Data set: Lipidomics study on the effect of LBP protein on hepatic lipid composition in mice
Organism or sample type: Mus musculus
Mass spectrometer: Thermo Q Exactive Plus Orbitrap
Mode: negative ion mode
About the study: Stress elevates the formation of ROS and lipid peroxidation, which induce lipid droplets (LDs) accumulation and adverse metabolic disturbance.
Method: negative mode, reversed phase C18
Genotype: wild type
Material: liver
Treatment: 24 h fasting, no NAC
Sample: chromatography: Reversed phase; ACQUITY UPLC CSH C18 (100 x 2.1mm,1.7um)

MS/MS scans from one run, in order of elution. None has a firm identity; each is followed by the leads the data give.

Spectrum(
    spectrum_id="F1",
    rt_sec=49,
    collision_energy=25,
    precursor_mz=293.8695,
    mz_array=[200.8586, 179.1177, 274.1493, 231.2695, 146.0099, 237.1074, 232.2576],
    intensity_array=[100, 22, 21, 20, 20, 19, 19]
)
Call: Reads as inorganic or metal-containing ion. A better scan would help confirm this.

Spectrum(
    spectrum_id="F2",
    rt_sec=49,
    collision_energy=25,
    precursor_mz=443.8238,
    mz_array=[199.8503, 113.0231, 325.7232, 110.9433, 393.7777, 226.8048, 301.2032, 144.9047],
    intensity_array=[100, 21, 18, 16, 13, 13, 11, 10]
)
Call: Reads as inorganic or metal-containing ion. A better scan would help confirm this.

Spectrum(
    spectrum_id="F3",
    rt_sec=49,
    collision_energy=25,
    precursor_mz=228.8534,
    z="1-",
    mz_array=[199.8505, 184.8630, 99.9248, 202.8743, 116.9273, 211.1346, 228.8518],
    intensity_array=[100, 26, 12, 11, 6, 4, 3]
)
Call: Reads as inorganic or metal-containing ion. The spectrum may be mixed.

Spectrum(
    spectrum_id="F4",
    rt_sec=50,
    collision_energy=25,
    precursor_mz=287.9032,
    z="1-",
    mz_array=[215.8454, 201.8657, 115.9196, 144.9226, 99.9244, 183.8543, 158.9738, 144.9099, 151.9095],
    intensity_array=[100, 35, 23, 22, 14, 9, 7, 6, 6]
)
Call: Reads as inorganic or metal-containing ion.

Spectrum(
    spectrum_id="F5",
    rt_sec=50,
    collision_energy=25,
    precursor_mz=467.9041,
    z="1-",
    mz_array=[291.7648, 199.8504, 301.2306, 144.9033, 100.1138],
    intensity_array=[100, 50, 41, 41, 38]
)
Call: Reads as inorganic or metal-containing ion.

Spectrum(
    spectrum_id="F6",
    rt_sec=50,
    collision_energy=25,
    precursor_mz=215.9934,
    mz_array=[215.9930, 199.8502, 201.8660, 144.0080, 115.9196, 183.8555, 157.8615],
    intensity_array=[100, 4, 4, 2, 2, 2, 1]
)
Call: Reads as inorganic or metal-containing ion. The spectrum may be mixed.

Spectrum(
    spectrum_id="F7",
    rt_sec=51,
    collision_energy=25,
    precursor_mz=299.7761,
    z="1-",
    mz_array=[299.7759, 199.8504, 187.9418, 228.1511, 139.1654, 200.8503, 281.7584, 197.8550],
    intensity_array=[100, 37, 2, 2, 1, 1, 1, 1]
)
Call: Reads as inorganic or metal-containing ion. A better scan would help confirm this.

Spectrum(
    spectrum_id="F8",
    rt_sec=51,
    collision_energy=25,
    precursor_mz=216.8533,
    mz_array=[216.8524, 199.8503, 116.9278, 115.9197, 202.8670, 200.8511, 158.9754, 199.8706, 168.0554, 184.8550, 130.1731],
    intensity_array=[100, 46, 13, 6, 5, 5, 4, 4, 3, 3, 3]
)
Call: Reads as inorganic or metal-containing ion. The spectrum may be mixed.

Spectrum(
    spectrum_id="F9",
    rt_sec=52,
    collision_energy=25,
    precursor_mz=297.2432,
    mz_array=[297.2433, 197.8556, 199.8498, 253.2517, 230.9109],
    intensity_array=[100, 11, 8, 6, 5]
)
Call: Best ion formula, uncertain: C18H33O3-. A better scan would help confirm this.

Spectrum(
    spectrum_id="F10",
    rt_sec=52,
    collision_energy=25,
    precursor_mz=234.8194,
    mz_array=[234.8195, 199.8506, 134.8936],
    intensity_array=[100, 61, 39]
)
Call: Reads as inorganic or metal-containing ion.

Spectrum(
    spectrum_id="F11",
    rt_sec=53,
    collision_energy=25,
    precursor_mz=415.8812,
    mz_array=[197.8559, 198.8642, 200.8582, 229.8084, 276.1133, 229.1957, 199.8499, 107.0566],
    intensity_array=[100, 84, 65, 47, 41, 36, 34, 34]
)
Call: Reads as inorganic or metal-containing ion.

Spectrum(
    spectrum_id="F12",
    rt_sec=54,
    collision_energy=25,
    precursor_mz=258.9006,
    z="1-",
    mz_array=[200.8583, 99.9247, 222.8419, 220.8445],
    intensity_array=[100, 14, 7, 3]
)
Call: Reads as inorganic or metal-containing ion.

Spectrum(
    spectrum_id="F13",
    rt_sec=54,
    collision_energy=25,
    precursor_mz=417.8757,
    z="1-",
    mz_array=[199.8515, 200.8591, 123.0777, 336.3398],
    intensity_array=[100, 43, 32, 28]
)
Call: Reads as inorganic or metal-containing ion.

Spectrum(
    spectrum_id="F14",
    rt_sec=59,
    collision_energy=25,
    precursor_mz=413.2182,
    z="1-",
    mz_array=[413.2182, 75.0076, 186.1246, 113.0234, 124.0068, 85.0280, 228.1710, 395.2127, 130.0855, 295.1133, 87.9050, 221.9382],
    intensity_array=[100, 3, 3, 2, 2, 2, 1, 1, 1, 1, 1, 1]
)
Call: C21H33O8-; most likely C21H34O8 as [M-H]-. No structure assigned.

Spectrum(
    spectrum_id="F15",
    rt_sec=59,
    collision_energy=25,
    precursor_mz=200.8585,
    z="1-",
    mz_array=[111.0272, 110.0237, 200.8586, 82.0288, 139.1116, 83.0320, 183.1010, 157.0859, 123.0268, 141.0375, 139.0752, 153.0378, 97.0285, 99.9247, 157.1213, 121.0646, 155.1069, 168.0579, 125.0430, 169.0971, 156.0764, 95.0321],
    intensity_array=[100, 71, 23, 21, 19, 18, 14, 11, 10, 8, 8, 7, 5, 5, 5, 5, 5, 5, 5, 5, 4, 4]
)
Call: Reads as inorganic or metal-containing ion. A better scan would help confirm this.
